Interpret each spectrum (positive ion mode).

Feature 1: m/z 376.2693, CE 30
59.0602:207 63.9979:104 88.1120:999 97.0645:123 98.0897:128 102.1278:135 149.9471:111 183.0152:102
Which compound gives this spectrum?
By mass alone: 102.1278 C6H16N+, 97.0645 C6H9O+, 88.1120 C5H14N+, 59.0602 C2H7N2+. Candidate ion formulas, none certain: C19H38NO6+ (score 0.42, explains 49%). The spectrum may be mixed. Retention 18.3 min.

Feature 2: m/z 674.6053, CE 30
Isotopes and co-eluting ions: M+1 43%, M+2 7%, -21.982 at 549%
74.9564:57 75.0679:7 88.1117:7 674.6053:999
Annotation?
Best ion formula, uncertain: C41H81NNaO4+. This ion alone may not settle the call. Retention 18.3 min.

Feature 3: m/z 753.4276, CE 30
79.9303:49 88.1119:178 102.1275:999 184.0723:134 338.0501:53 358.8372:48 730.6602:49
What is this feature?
By mass alone: 102.1275 C6H16N+, 88.1119 C5H14N+. The spectrum may be mixed. Retention 18.3 min.

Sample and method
Organism or sample type: Caenorhabditis elegans
Acquired on: Thermo Orbitrap ID-X Tribrid
Study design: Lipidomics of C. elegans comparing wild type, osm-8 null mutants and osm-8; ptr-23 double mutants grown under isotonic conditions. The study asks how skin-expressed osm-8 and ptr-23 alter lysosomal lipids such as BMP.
Sample: time: day 1 adult; genotype: osm-8(dr170) mutant; method: positive mode lipidomics, C18; material: whole worms (day 1 adults); medium: NGM plates with OP50, 51 mM NaCl
Dataset: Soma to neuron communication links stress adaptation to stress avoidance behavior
